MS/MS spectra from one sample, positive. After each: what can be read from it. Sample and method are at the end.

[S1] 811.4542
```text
* (127.0841 | 12)
* (155.0795 | 8) = C5H9N5O+•
* (170.1364 | 4)
* (240.1696 | 4) = C12H22N3O2+
* (252.1301 | 30)
* (294.1797 | 9) = C15H24N3O3+
* (303.1416 | 4) = C14H23O7+
* (323.2035 | 10)
* (351.2047 | 20) = C22H27N2O2+
* (352.2034 | 6) = C26H26N+
* (381.2065 | 5)
* (438.2397 | 12)
* (442.1992 | 4)
* (446.2305 | 4)
* (461.2523 | 5)
* (468.2021 | 4)
* (493.2709 | 6)
* (533.2435 | 5)
* (539.2914 | 5)
* (549.2647 | 14)
* (567.2774 | 30) = C29H43O11+
* (568.2862 | 5) = C29H44O11+•
* (569.2720 | 6) = C21H41N6O12+
* (644.3357 | 4)
* (652.3654 | 13)
* (657.3763 | 15)
* (662.3461 | 6)
* (663.3570 | 6)
* (680.3629 | 33)
* (681.3580 | 15)
* (694.3837 | 4)
* (698.3636 | 4)
* (740.0308 | 5)
* (771.5143 | 10)
* (793.4424 | 6) = C37H61N8O11+ (loss of H2O)
* (811.4548 | 100) = precursor
```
Best ion formula, uncertain: C37H63N8O12+. It comes off at 3.9 min.

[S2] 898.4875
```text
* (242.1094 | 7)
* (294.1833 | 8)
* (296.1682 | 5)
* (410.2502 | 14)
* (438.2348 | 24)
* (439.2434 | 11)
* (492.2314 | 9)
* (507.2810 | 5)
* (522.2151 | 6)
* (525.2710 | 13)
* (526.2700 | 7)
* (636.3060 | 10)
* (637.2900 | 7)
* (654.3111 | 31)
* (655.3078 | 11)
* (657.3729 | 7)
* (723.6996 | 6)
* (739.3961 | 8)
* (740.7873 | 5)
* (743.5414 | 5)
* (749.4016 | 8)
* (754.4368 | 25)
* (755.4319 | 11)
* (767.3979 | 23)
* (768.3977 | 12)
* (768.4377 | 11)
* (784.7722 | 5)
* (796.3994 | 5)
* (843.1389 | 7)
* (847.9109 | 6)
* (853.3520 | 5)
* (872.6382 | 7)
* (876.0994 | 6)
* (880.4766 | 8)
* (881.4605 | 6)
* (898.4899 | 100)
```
Neutral losses: NH3 to 881.4605, H2O to 880.4766. It comes off at 3.9 min.

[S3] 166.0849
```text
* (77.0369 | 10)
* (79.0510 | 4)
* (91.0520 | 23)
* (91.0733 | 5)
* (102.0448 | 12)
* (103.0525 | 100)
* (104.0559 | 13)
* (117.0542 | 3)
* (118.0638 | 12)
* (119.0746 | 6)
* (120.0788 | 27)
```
Best ion formula, uncertain: C9H12NO2+. A better scan would help confirm this. Some main peaks are unassigned, so the spectrum may be mixed. It comes off at 0.5 min.

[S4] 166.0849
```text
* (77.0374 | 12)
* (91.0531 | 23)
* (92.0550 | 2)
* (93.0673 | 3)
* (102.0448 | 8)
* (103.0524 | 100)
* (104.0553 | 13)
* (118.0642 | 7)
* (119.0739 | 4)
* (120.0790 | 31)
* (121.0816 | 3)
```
Best ion formula, uncertain: C9H12NO2+. A better scan would help confirm this. Some main peaks are unassigned, so the spectrum may be mixed. It comes off at 0.6 min.

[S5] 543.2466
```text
* (86.0915 | 12)
* (110.0759 | 8)
* (120.0803 | 100) = C8H10N+
* (128.1082 | 7)
* (129.1055 | 8)
* (136.0731 | 8)
* (137.0831 | 8)
* (140.0724 | 9)
* (155.0824 | 11)
* (158.0816 | 11)
* (166.0859 | 19) = C9H12NO2+
* (167.1003 | 9)
* (171.1201 | 10)
* (181.1019 | 10)
* (186.0847 | 12)
* (188.1091 | 7)
* (196.1462 | 7)
* (203.1119 | 13) = C7H15N4O3+
* (213.0874 | 10)
* (221.1272 | 9) = C12H17N2O2+
* (227.1032 | 7)
* (233.0952 | 8) = C17H13O+
* (245.1263 | 7) = C14H17N2O2+
* (249.1197 | 31)
* (266.1154 | 9) = C17H16NO2+
* (267.1310 | 28) = C13H19N2O4+
* (268.1331 | 9)
* (277.1205 | 21) = C19H17O2+
* (284.1720 | 7)
* (298.1763 | 7)
* (316.1161 | 7) = C17H18NO5+
* (378.1642 | 7) = C18H24N3O6+
* (388.1656 | 7)
* (478.1975 | 8)
* (490.1869 | 9)
* (514.2471 | 8)
```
Best ion formula, uncertain: C27H35N4O8+. A better scan would help confirm this. It comes off at 3.6 min.

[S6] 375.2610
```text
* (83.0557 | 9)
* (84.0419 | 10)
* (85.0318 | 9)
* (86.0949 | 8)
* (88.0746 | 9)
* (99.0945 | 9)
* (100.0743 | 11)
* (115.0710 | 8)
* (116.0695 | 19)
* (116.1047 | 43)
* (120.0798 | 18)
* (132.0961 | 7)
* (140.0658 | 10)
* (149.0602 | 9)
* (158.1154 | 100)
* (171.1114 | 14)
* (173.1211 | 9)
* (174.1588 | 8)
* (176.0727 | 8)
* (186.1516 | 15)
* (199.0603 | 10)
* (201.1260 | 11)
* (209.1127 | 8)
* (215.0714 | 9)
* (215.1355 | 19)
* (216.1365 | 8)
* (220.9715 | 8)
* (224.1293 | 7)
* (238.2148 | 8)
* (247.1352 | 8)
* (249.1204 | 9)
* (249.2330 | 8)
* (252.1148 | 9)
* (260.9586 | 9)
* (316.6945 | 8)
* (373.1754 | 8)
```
By mass alone: 174.1588 C8H20N3O+, 120.0798 C8H10N+, 116.0695 C5H10NO2+, 88.0746 C4H10NO+. It comes off at 3.5 min.

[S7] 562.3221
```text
* (110.0687 | 11)
* (120.0804 | 53) = C8H10N+
* (157.0952 | 26)
* (159.0946 | 15)
* (167.0794 | 38) = C6H9N5O+•
* (173.1279 | 36) = C8H17N2O2+
* (185.0920 | 52)
* (201.1203 | 43)
* (217.1344 | 68)
* (218.1316 | 22)
* (223.1078 | 28) = C14H13N3+•
* (231.1711 | 28) = C14H21N3+•
* (245.1271 | 56) = C14H17N2O2+
* (246.1283 | 12)
* (270.1804 | 33) = C13H24N3O3+
* (280.1668 | 49) = C19H22NO+
* (281.1620 | 18)
* (298.1752 | 60) = C14H24N3O4+
* (302.1537 | 12) = C21H20NO+
* (314.1506 | 80) = C19H22O4+•
* (315.1542 | 17)
* (328.1873 | 13)
* (332.1637 | 98)
* (342.0968 | 11)
* (369.2421 | 14)
* (380.1392 | 11)
* (398.2535 | 11)
* (399.2433 | 12) = C18H33N5O5+•
* (415.2484 | 58) = C26H31N4O+
* (416.2637 | 17) = C22H34N5O3+
* (417.2517 | 49) = C27H33N2O2+
* (418.2603 | 13) = C27H34N2O2+•
* (427.2300 | 28) = C23H31N4O4+
* (445.2427 | 23) = C23H33N4O5+
* (446.2738 | 11) = C23H36N5O4+
* (562.3215 | 100) = precursor
```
C28H44N5O7+; most likely C28H43N5O7 as [M+H]+. No structure assigned. Class: Polypeptides. It comes off at 3.9 min.
Ranked candidates for C28H43N5O7 [M+H]+: CCC(C)C(NC(=O)C(CO)NC(=O)C1CCCN1C(=O)C(N)Cc1ccccc1)C(=O)NC(C(=O)O)C(C)C (in silico) (0.07); CC(C)CC(NC(=O)C(CO)NC(=O)C1CCCN1C(=O)C(N)Cc1ccccc1)C(=O)NC(C(=O)O)C(C)C (in silico) (0.05); not listed (0.88)

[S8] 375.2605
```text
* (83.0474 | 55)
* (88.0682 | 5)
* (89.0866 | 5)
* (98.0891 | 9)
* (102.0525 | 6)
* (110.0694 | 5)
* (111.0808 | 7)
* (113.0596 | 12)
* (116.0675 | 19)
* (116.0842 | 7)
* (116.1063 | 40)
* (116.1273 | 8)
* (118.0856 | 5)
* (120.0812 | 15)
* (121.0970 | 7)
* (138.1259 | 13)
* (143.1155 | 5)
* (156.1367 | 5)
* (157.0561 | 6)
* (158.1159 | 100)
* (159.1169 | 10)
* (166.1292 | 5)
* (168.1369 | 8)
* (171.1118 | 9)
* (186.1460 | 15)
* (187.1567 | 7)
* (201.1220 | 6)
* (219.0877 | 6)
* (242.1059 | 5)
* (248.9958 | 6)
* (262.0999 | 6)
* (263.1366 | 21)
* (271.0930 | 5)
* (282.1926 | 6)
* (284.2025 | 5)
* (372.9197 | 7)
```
By mass alone: 118.0856 C5H12NO2+, 116.1063 C6H14NO+, 113.0596 C6H9O2+. It comes off at 3.6 min.

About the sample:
Sample origin: Homo sapiens
MS platform: maXis
Run details: clinical group: cystic fibrosis; method: Bruker maXis Impact II, C18 reversed-phase LC-MS/MS; extract: ethyl acetate and methanol; material: sputum
Dataset: Longitudinal CF Sputum Samples
